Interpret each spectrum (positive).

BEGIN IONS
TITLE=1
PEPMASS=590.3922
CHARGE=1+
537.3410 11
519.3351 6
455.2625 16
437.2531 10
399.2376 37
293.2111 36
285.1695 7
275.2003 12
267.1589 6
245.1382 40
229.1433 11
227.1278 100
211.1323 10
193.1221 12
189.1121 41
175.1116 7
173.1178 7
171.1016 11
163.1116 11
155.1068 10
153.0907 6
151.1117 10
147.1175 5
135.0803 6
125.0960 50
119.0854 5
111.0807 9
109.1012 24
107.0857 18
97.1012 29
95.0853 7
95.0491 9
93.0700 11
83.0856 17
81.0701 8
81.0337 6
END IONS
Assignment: Fragments with one fitting formula: 173.1178 C9H17O3+, 171.1016 C9H15O3+, 163.1116 C11H15O+, 155.1068 C9H15O2+, 151.1117 C10H15O+, 125.0960 C8H13O+, 119.0854 C9H11+, 111.0807 C7H11O+, 109.1012 C8H13+, 107.0857 C8H11+, 97.1012 C7H13+, 95.0853 C7H11+, 95.0491 C6H7O+, 93.0700 C7H9+, 83.0856 C6H11+, 81.0701 C6H9+, 81.0337 C5H5O+. Formula candidates: C30H56NO10+ (score 0.20, explains 92%). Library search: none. Eluted at 5.1 min.

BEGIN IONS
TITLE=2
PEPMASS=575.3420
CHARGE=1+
557.3314 20 C29H49O10+
539.3209 20 C29H47O9+
415.2324 23 C21H35O8+
397.2221 11 C21H33O7+
387.2377 44 C20H35O7+
369.2269 37 C20H33O6+
313.2013 2
295.1907 3
277.1814 4
259.1699 3
245.1383 20 C12H21O5+
227.1278 75 C12H19O4+
199.1325 2
189.1121 93 C9H17O4+
171.1015 18 C9H15O3+
153.0909 17 C9H13O2+
143.1066 12 C8H15O2+
135.0804 8
125.0960 100 C8H13O+
117.0700 2
111.0804 3
109.1012 4
107.0855 23 C8H11+
97.1012 68 C7H13+
93.0700 6 C7H9+
83.0856 18 C6H11+
83.0492 2
81.0700 8 C6H9+
79.0544 9 C6H7+
END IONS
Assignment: Best ion formula, uncertain: C29H51O11+. Eluted at 5.1 min.

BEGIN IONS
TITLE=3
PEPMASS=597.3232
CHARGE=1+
597.3236 100 C29H50NaO11+ precursor
437.2133 10 C21H34NaO8+
409.2192 24 C20H34NaO7+
409.1644 1
387.2363 2 C18H36NaO7+
373.2410 1
348.3271 1
342.6624 1
309.1749 1
249.1088 3
227.1276 9 C12H19O4+
211.0942 15 C9H16NaO4+
193.0841 1 C9H14NaO3+
189.1120 5 C9H17O4+
183.0992 5 C8H16NaO3+
171.1018 1 C9H15O3+
153.0902 1
143.1068 1 C8H15O2+
125.0961 10 C8H13O+
118.8976 1
111.0803 1
109.1009 2 C8H13+
107.0851 2 C8H11+
99.0437 1
97.1012 8 C7H13+
93.0698 1 C7H9+
90.9160 1
83.0855 2 C6H11+
79.0543 1
END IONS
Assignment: Best ion formula, uncertain: C29H50NaO11+. Eluted at 5.1 min.

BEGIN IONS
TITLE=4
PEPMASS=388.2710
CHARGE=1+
189.1110 5
135.0804 4
133.1015 7 C10H13+
129.1214 4
125.0965 8 C8H13O+
120.0889 4
111.0805 16 C7H11O+
107.0853 11 C8H11+
101.0598 6 C5H9O2+
97.1008 6 C7H13+
97.0642 4
95.0492 14 C6H7O+
93.0699 100 C7H9+
91.9023 4
91.0541 35 C7H7+
85.0650 5 C5H9O+
83.0859 7 C6H11+
83.0496 4
82.0731 4
81.0702 7 C6H9+
78.0406 4
END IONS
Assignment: Best ion formula, uncertain: C20H38NO6+. A better scan would help confirm this. Eluted at 5.1 min.

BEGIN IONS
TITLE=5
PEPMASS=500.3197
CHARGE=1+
295.1907 48 C17H27O4+
277.1798 40 C17H25O3+
259.1687 19 C17H23O2+
241.1592 5 C17H21O+
217.1584 5 C15H21O+
213.1127 14 C11H17O4+
195.1015 100 C11H15O3+
183.1016 34 C10H15O3+
177.0916 13 C11H13O2+
169.0857 6 C9H13O3+
167.1067 57 C10H15O2+
165.0918 13 C10H13O2+
153.0914 27 C9H13O2+
151.1121 26 C10H15O+
151.0752 8 C9H11O2+
149.0963 19 C10H13O+
145.1010 13 C11H13+
141.0911 6 C8H13O2+
139.1116 6 C9H15O+
139.0750 11 C8H11O2+
135.0803 10
133.1009 15 C10H13+
127.0749 5 C7H11O2+
125.0961 34 C8H13O+
123.0802 9 C8H11O+
119.0854 5 C9H11+
111.0805 12 C7H11O+
109.1011 8 C8H13+
109.0646 9 C7H9O+
107.0855 11 C8H11+
105.0699 7 C8H9+
101.0598 11 C5H9O2+
99.0440 9 C5H7O2+
95.0854 13 C7H11+
93.0700 6 C7H9+
81.0701 7 C6H9+
END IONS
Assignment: C26H46NO8+; most likely C26H42O8 as [M+NH4]+. No structure assigned. A better scan would help confirm this. Eluted at 5.1 min.

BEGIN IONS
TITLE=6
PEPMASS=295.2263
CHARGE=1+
295.2267 100 C18H31O3+ precursor
277.2162 96 C18H29O2+
221.1537 8 C14H21O2+
179.1430 8 C12H19O+
167.1068 8 C10H15O2+
161.1327 10 C12H17+
151.1117 39 C10H15O+
149.1325 10 C11H17+
147.1169 13 C11H15+
145.1013 8 C11H13+
139.1116 13 C9H15O+
137.0960 16 C9H13O+
135.1168 13 C10H15+
133.1013 20 C10H13+
133.0650 10 C9H9O+
131.0853 8 C10H11+
127.1113 8 C8H15O+
125.0963 8 C8H13O+
123.0805 9 C8H11O+
121.1011 26 C9H13+
119.0856 16 C9H11+
111.0804 9 C7H11O+
109.1012 20 C8H13+
109.0647 8 C7H9O+
107.0855 26 C8H11+
105.0700 18 C8H9+
99.0804 18 C6H11O+
97.0648 14 C6H9O+
95.0856 33 C7H11+
95.0492 20 C6H7O+
93.0699 41 C7H9+
91.0542 17 C7H7+
83.0857 10 C6H11+
83.0493 11 C5H7O+
81.0700 41 C6H9+
79.0544 22 C6H7+
END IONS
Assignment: C18H31O3+; most likely C18H30O3 as [M+H]+. No structure assigned. Likely class: Fatty Acyls. Eluted at 5.2 min.

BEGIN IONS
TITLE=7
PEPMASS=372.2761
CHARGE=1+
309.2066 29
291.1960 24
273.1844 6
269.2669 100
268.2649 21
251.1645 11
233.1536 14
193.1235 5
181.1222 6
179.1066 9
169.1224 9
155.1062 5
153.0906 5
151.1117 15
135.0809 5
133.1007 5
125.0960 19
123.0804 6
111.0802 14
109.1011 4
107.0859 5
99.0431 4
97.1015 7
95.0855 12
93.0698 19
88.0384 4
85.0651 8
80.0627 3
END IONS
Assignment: Fragments with one fitting formula: 169.1224 C10H17O2+, 151.1117 C10H15O+, 133.1007 C10H13+, 125.0960 C8H13O+, 123.0804 C8H11O+, 111.0802 C7H11O+, 107.0859 C8H11+, 97.1015 C7H13+, 95.0855 C7H11+, 93.0698 C7H9+, 85.0651 C5H9O+. Formula: undetermined. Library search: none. Eluted at 5.2 min.

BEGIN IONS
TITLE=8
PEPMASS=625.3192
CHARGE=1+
625.3189 100 C30H50NaO12+ precursor
437.2144 27 C21H34NaO8+
227.1281 15 C12H19O4+
211.0941 26 C9H16NaO4+
189.1120 7 C9H17O4+
171.1019 2 C9H15O3+
153.0907 2 C9H13O2+
135.0802 3
133.0999 2
125.0960 17 C8H13O+
107.0853 4 C8H11+
97.1011 8 C7H13+
95.0486 2 C6H7O+
91.9022 3
END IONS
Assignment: Best ion formula, uncertain: C30H50NaO12+. Eluted at 5.2 min.

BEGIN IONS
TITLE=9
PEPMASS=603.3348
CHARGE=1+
585.3284 16 C30H49O11+
567.3209 17
549.3055 9 C30H45O9+
493.4323 6
415.2334 46 C21H35O8+
397.2220 38 C21H33O7+
379.2125 12 C21H31O6+
367.3824 5
245.1384 11 C12H21O5+
227.1280 100 C12H19O4+
211.1881 5
189.1122 78 C9H17O4+
171.1017 13 C9H15O3+
153.0911 34 C9H13O2+
143.1067 6 C8H15O2+
139.0754 7 C8H11O2+
135.0803 13
125.0962 89 C8H13O+
123.0807 6 C8H11O+
119.0861 6 C9H11+
111.0804 9 C7H11O+
109.1008 5 C8H13+
107.0855 23 C8H11+
97.1013 53 C7H13+
93.0696 7 C7H9+
91.0543 5 C7H7+
88.0704 6
83.0857 16 C6H11+
81.0701 14 C6H9+
79.0545 11 C6H7+
END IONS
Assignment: Best ion formula, uncertain: C30H51O12+. Eluted at 5.2 min.

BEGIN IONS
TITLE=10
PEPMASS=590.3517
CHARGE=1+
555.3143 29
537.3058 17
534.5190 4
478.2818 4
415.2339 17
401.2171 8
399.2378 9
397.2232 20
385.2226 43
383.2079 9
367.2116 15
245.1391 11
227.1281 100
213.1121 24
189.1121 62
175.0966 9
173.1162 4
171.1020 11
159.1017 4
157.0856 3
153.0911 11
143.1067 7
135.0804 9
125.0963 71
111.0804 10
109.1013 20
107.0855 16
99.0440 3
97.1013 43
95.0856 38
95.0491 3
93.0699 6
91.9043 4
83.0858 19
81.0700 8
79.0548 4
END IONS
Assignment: Mass differences fit H2O + NH3 to 555.3143. Fragments with one fitting formula: 171.1020 C9H15O3+, 153.0911 C9H13O2+, 143.1067 C8H15O2+, 125.0963 C8H13O+, 111.0804 C7H11O+, 109.1013 C8H13+, 107.0855 C8H11+, 97.1013 C7H13+, 95.0856 C7H11+, 93.0699 C7H9+, 83.0858 C6H11+, 81.0700 C6H9+. Formula candidates: C29H52NO11+ (score 0.13, explains 95%). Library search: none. Eluted at 5.3 min.

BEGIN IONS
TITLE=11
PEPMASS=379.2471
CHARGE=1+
379.2462 100 C22H35O5+ precursor
361.2365 4 C22H33O4+
239.1253 5
209.1177 10 C12H17O3+
203.1792 4 C15H23+
189.1277 9 C13H17O+
183.1375 4 C11H19O2+
173.1324 4 C13H17+
167.0704 7 C9H11O3+
165.1274 4 C11H17O+
161.1320 5 C12H17+
159.1170 4 C12H15+
149.1324 12 C11H17+
149.0960 6 C10H13O+
147.1168 6 C11H15+
145.1011 6 C11H13+
139.1119 5 C9H15O+
135.1168 9 C10H15+
135.0807 4
133.1012 8 C10H13+
125.0958 11 C8H13O+
123.1168 5 C9H15+
123.0808 9 C8H11O+
121.1012 18 C9H13+
119.0854 6 C9H11+
111.0803 4 C7H11O+
109.1011 9 C8H13+
109.0645 5 C7H9O+
107.0856 19 C8H11+
105.0700 7 C8H9+
99.0440 5 C5H7O2+
97.0648 5 C6H9O+
95.0855 14 C7H11+
93.0699 11 C7H9+
85.0649 7 C5H9O+
81.0703 9 C6H9+
END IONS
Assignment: Best ion formula, uncertain: C22H35O5+. A better scan would help confirm this. Eluted at 5.4 min.

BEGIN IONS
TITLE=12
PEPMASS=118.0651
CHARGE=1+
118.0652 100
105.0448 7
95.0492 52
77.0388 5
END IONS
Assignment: Best ion formula, uncertain: C8H8N+. Eluted at 5.4 min.

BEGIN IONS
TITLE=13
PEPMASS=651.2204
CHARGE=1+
463.2813 11
399.2494 5
385.8360 4
337.1048 100 C18H18NaO5+
300.8157 4
245.0201 3
225.8341 3
218.2175 4
209.2325 4
91.9068 4
91.9018 4
END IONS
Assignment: Best ion formula, uncertain: C36H36NaO10+. Eluted at 5.4 min.

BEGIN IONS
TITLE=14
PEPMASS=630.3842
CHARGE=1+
595.3468 27 C32H51O10+
512.3857 5
453.2501 22 C24H37O8+
425.2531 18 C23H37O7+
387.2369 33 C20H35O7+
369.2274 45 C20H33O6+
283.1555 5
270.8982 5
245.1391 8 C12H21O5+
228.1317 6
227.1278 100 C12H19O4+
189.1121 35 C9H17O4+
181.1226 11 C11H17O2+
171.1010 7 C9H15O3+
163.1118 42 C11H15O+
153.0915 10 C9H13O2+
151.1112 6 C10H15O+
145.1014 17 C11H13+
143.1064 6 C8H15O2+
135.1170 28 C10H15+
125.0963 41 C8H13O+
123.0806 10 C8H11O+
121.1012 7 C9H13+
111.0802 5 C7H11O+
109.1017 9 C8H13+
107.0859 20 C8H11+
101.0597 5 C5H9O2+
99.0441 5 C5H7O2+
97.1014 26 C7H13+
95.0854 13 C7H11+
93.0701 9 C7H9+
91.0543 5 C7H7+
83.0855 7 C6H11+
83.0492 7 C5H7O+
81.0702 10 C6H9+
79.0545 10 C6H7+
END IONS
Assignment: C32H56NO11+; most likely C32H52O11 as [M+NH4]+. No structure assigned. Eluted at 5.5 min.

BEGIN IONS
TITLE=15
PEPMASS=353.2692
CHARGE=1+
353.2690 11 C21H37O4+ precursor
335.2587 9 C21H35O3+
261.2219 100 C18H29O+
243.2109 51 C18H27+
233.2261 8 C17H29+
201.1639 8
187.1482 14 C14H19+
177.1640 13 C13H21+
173.1327 34 C13H17+
163.1484 23 C12H19+
161.1326 19 C12H17+
159.1176 20 C12H15+
149.1325 36 C11H17+
147.1168 17 C11H15+
145.1013 23 C11H13+
137.1325 15 C10H17+
135.1170 47 C10H15+
133.1016 18 C10H13+
131.0856 35 C10H11+
125.0965 9 C8H13O+
123.1169 19 C9H15+
121.1013 55 C9H13+
119.0855 21 C9H11+
117.0700 9 C9H9+
111.0803 8 C7H11O+
109.1012 39 C8H13+
107.0857 52 C8H11+
105.0700 27 C8H9+
99.0804 12 C6H11O+
95.0855 80 C7H11+
93.0701 54 C7H9+
91.0543 10 C7H7+
85.0650 9 C5H9O+
83.0857 10 C6H11+
81.0701 76 C6H9+
79.0545 35 C6H7+
END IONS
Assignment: A weak lead: MG 18:3, C21H36O4, [M+H]+. Eluted at 5.5 min.

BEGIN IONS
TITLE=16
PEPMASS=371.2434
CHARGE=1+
371.2435 62 C20H35O6+ precursor
227.1282 17 C12H19O4+
189.1123 50 C9H17O4+
171.1016 11 C9H15O3+
153.0912 6 C9H13O2+
143.1071 5 C8H15O2+
135.0806 10
127.1118 41 C8H15O+
125.0962 97 C8H13O+
111.0805 4
109.1013 23 C8H13+
107.0856 27 C8H11+
97.1013 100 C7H13+
93.0700 5 C7H9+
85.0650 2
83.0857 31 C6H11+
83.0494 4 C5H7O+
81.0700 11 C6H9+
79.0545 11 C6H7+
END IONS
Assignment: C20H35O6+; most likely C20H34O6 as [M+H]+. No structure assigned. Eluted at 5.5 min.

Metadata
Species named by the depositors: Homo sapiens
Mass spectrometer: Q Exactive
Study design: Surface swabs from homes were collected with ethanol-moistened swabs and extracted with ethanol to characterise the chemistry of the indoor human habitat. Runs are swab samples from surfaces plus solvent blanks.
Material: surface swab
Setting: house
Extract: ethanol
Data set: Homechem LCMS data
